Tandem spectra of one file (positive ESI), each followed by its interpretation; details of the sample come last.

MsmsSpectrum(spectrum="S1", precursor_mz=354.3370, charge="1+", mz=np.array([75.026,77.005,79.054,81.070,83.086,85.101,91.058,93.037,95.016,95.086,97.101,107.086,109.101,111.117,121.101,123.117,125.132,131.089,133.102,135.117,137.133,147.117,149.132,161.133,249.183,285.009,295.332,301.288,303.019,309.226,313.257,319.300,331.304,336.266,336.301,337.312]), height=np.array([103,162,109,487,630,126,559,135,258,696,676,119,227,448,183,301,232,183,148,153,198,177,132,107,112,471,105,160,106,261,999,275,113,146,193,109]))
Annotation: Ion formula probably C22H44NO2+. tR 11.2 min.
Fragment ions: m/z 319.300 C22H39O+ loss of H2O + NH3; m/z 301.288 C22H37+ loss of 2 H2O + NH3; m/z 161.133 C12H17+; m/z 149.132 C11H17+; m/z 147.117 C11H15+; m/z 137.133 C10H17+; m/z 135.117 C10H15+; m/z 133.102 C10H13+; m/z 125.132 C9H17+; m/z 123.117 C9H15+; m/z 121.101 C9H13+; m/z 111.117 C8H15+; m/z 109.101 C8H13+; m/z 107.086 C8H11+; m/z 97.101 C7H13+; m/z 95.086 C7H11+; m/z 85.101 C6H13+; m/z 83.086 C6H11+; m/z 81.070 C6H9+; m/z 79.054 C6H7+

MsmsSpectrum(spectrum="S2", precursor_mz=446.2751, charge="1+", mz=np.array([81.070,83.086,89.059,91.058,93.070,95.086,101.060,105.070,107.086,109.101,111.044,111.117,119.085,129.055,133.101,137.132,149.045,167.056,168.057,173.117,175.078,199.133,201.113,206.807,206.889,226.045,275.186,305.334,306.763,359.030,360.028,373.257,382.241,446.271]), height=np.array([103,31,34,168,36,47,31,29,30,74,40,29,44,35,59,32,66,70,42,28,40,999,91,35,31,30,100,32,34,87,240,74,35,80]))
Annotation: Ion formula probably C22H40NO8+. A better scan would help confirm this. tR 11.3 min.
Fragment ions: m/z 446.271 precursor; m/z 275.186 C14H27O5+; m/z 201.113 C10H17O4+; m/z 199.133 C11H19O3+; m/z 167.056 C5H11O6+; m/z 149.045 C5H9O5+; m/z 133.101 C10H13+; m/z 119.085 C9H11+; m/z 109.101 C8H13+; m/z 95.086 C7H11+; m/z 81.070 C6H9+

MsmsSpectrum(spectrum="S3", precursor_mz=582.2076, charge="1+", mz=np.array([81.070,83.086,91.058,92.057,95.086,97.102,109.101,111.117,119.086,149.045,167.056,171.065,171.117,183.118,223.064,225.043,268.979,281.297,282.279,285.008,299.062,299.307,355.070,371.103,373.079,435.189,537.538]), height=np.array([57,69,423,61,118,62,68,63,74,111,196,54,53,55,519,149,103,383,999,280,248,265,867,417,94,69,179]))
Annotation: Reads as siloxane background ion. tR 11.3 min.

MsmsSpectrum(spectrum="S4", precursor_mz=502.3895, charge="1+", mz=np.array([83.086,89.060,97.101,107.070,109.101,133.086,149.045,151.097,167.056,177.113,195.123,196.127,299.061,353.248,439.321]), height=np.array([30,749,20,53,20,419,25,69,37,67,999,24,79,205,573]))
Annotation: C31H52NO4+; most likely C31H48O4 as [M+NH4]+. No structure assigned. A better scan would help confirm this. tR 11.3 min.
Fragment ions: m/z 439.321 C29H43O3+ loss of C2H9NO; m/z 151.097 C6H15O4+; m/z 107.070 C4H11O3+

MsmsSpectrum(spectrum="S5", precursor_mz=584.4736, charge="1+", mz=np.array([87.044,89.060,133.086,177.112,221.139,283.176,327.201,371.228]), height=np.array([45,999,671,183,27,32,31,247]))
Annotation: [M+NH4]+ of C30H62O9; a weak lead is CCCCCCCCCCCCCCOCCOCCOCCOCCOCCOCCOCCOCCO or something close to it. Likely class: Organooxygen compounds. tR 11.3 min.
Fragment ions: m/z 371.228 C16H35O9+; m/z 177.112 C8H17O4+; m/z 133.086 C6H13O3+; m/z 89.060 C4H9O2+; m/z 87.044 C4H7O2+
Structure candidates for C30H62O9 [M+NH4]+, most likely first: CCCCCCCCCCCCCCOCCOCCOCCOCCOCCOCCOCCOCCO: 0.60; none of these: 0.40

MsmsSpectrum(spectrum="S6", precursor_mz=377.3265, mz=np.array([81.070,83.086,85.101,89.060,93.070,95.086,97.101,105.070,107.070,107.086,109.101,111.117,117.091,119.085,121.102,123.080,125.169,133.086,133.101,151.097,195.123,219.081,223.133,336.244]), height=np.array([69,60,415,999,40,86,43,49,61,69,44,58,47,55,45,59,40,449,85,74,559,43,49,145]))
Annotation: [M+H]+ of C21H44O5; a weak lead is 2-[2-[2-(2-tridecoxyethoxy)ethoxy]ethoxy]ethanol, CCCCCCCCCCCCCOCCOCCOCCOCCO or something close to it. Likely class: Organooxygen compounds. tR 11.2 min.
Fragment ions: m/z 195.123 C8H19O5+; m/z 151.097 C6H15O4+; m/z 133.101 C10H13+; m/z 123.080 C8H11O+; m/z 121.102 C9H13+; m/z 119.085 C9H11+; m/z 117.091 C6H13O2+; m/z 111.117 C8H15+; m/z 109.101 C8H13+; m/z 107.086 C8H11+; m/z 107.070 C4H11O3+; m/z 105.070 C8H9+; m/z 97.101 C7H13+; m/z 95.086 C7H11+; m/z 93.070 C7H9+; m/z 85.101 C6H13+; m/z 83.086 C6H11+; m/z 81.070 C6H9+
Structure candidates for C21H44O5 [M+H]+, most likely first: 2-[2-[2-(2-tridecoxyethoxy)ethoxy]ethoxy]ethanol, CCCCCCCCCCCCCOCCOCCOCCOCCO: 0.61; none of these: 0.39

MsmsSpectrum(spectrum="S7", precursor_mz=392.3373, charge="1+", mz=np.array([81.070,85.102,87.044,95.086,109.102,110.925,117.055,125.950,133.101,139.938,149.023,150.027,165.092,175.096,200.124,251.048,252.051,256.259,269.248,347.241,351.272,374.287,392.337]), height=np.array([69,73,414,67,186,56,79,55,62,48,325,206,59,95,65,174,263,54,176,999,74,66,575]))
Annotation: Ion formula probably C21H46NO5+. A better scan would help confirm this. Much of the strong signal is not assigned to this ion. tR 11.3 min.

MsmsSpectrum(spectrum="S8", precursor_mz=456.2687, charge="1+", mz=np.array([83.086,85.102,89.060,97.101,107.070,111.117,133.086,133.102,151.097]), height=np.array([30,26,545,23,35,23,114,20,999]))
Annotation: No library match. Formula: undetermined. Low-mass fragments fit 151.097 C6H15O4+, 133.086 C6H13O3+, 89.060 C4H9O2+. Commonly read as 89.060 (polyethylene glycol unit), though other structures fit. tR 11.3 min.

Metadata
Source given for the study: environmental samples
MS platform: Q Exactive
Study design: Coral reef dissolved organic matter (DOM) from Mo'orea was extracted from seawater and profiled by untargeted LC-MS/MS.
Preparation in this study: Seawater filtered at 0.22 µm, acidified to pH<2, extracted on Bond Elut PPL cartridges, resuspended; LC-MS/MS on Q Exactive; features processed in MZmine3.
Material: seawater DOM (PPL extract)
Setting: coral reef, Mo'orea
Method: Q Exactive LC-MS/MS, PPL extract
Data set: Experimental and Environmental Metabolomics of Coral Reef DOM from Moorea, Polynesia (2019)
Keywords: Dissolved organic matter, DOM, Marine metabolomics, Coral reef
